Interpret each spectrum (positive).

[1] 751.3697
489.231 100 C19H33N6O9+
263.125 81 C11H15N6O2+
751.369 80 precursor
326.161 59
261.110 54 C11H13N6O2+
233.113 34 C9H17N2O5+
490.234 30
360.183 30
197.110 28
166.065 27 C12H8N+
169.112 24
461.235 20 C18H33N6O8+
136.051 17
264.129 15
209.074 14
392.174 13
342.172 12 C21H20N5+
588.302 11 C29H42N5O8+
374.163 11 C26H20N3+
327.164 11
262.113 9
70.032 8
Assignment: Tentative composition C38H51N6O10+. The call may need more than this one scan. Estimated probability 0.60. Observed at 3.0 min.
Chance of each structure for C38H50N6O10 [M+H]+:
- CC(C)C(NC(=O)C1CCCN1C(=O)C(N)Cc1ccc(O)cc1)C(=O)NC(CCC(=O)O)C(=O)N1CCCC1C(=O)NC(Cc1ccccc1)C(=O)O 42%
- none of these 58%

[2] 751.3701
489.231 100 C19H33N6O9+
263.125 87 C11H15N6O2+
751.369 71 precursor
326.161 65
261.110 61 C11H13N6O2+
233.113 42 C9H17N2O5+
197.110 36
166.065 32 C12H8N+
360.184 32
490.235 31
169.113 31
136.051 22
461.235 21 C18H33N6O8+
209.075 17
264.129 15
342.172 15 C21H20N5+
392.175 13 C26H22N3O+
70.032 12
327.164 12
374.163 11 C26H20N3+
588.302 10 C29H42N5O8+
262.113 10
Assignment: Tentative composition C38H51N6O10+. The call may need more than this one scan. Estimated probability 0.65. Observed at 3.0 min.
Chance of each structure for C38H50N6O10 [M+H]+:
- CC(C)C(NC(=O)C1CCCN1C(=O)C(N)Cc1ccc(O)cc1)C(=O)NC(CCC(=O)O)C(=O)N1CCCC1C(=O)NC(Cc1ccccc1)C(=O)O 49%
- none of these 51%

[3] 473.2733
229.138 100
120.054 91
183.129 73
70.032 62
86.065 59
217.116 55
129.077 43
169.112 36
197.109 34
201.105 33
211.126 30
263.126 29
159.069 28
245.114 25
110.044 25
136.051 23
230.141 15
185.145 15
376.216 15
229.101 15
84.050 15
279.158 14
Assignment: Formula: undetermined. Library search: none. Observed at 3.1 min.

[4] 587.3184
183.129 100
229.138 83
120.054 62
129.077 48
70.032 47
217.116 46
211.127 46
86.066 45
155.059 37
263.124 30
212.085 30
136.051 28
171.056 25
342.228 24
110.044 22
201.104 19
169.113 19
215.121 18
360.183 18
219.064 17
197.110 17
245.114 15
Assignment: Formula: undetermined. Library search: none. Observed at 3.1 min.

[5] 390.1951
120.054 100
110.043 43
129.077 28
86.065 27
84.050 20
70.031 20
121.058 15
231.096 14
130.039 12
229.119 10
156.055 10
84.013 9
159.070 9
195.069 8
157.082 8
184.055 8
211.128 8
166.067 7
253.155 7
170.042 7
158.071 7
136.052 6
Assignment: Small ions: 158.071 C9H8N3+, 156.055 C9H6N3+, 130.039 C7H4N3+. Formula: undetermined. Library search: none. Observed at 3.3 min.

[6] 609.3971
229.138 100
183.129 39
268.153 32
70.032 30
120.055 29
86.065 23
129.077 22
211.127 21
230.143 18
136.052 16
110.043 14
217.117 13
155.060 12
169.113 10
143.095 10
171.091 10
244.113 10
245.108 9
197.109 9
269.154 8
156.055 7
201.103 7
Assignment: Small ions: 171.091 C11H11N2+, 156.055 C9H6N3+. Formula: undetermined. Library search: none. Observed at 3.4 min.

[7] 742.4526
211.127 100
183.129 85
441.301 70
155.059 49
324.218 36
231.154 31
284.127 26
399.196 25 C27H27O3+
742.451 24 precursor
512.283 23 C22H38N7O7+
625.369 22 C33H49N6O6+
484.287 21 C21H38N7O6+
302.139 21
127.061 21 C4H7N4O+
442.305 18
245.113 15
597.375 14 C32H49N6O5+
371.201 14 C26H27O2+
217.116 13
212.129 12
370.203 11
626.373 11
Assignment: Tentative composition C38H60N7O8+. The call may need more than this one scan. Estimated probability 0.51. Observed at 3.5 min.
Chance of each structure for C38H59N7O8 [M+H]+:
- CCC(C)C(NC(=O)C(NC(=O)C1CCCN1C(=O)C(Cc1ccccc1)NC(=O)C1CCCN1C(=O)CN)C(C)CC)C(=O)NC(C(=O)O)C(C)C 11%
- CCC(C)C(NC(=O)C1CCCN1C(=O)C(Cc1ccccc1)NC(=O)C1CCCN1C(=O)CN)C(=O)NC(CC(C)C)C(=O)NC(C(=O)O)C(C)C 6%
- none of these 83%

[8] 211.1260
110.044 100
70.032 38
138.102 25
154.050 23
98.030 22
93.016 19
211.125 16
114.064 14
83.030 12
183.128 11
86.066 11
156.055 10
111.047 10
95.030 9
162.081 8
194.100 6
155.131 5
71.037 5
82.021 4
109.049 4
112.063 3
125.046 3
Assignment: Formula: undetermined. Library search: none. Observed at 3.6 min.

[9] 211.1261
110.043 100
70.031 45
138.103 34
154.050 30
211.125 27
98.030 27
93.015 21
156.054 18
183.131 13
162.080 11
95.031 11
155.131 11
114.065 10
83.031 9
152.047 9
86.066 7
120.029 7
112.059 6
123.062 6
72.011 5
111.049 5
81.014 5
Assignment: Small ions: 114.065 C4H8N3O+. Formula: undetermined. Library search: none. Observed at 3.6 min.

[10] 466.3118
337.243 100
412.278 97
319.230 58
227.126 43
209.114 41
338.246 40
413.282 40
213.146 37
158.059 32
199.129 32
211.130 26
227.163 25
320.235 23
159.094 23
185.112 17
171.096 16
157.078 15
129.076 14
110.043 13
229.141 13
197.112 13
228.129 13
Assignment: Neutral losses: 3 H2O to 412.278. Formula: undetermined. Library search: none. Observed at 3.8 min.

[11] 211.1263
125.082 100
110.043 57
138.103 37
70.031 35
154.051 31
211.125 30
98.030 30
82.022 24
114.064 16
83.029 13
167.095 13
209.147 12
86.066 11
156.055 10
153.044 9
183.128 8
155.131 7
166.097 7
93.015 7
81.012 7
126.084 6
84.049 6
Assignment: Formula: undetermined. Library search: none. Observed at 4.0 min.

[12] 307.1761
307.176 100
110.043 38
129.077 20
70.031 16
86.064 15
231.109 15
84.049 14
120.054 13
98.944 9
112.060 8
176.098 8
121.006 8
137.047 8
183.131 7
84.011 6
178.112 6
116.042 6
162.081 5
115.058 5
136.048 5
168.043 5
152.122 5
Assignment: Formula: undetermined. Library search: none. Observed at 4.0 min.

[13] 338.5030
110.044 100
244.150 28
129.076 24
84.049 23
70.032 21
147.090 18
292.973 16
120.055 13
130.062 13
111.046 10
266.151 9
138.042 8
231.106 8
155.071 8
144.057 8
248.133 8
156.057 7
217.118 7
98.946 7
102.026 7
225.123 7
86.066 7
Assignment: Formula: undetermined. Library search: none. Observed at 4.2 min.

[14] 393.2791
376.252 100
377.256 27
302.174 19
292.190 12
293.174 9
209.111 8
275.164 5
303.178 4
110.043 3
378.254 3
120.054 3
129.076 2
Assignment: Neutral losses: NH3 to 376.252. Ranked ion formulas (unconfirmed): C19H41N2O4S+ (score 0.38, explains 32%). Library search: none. Observed at 4.4 min.

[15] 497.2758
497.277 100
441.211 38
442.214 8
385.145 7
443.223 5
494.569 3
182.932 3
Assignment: Neutral losses: C4H8 to 441.211. Ranked ion formulas (unconfirmed): C26H41O9+ (score 0.11, explains 35%). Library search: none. Observed at 5.7 min.

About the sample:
Organism or sample type: Paenibacillus
Instrument: impact HD
Study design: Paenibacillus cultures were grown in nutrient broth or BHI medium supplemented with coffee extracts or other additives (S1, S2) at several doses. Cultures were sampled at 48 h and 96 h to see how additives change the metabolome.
Run details: time: 48 h; material: bacterial culture extract; medium: Nutrient Broth
Dataset: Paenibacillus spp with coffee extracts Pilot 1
Keywords: Paenibacillus, Coffee
MassIVE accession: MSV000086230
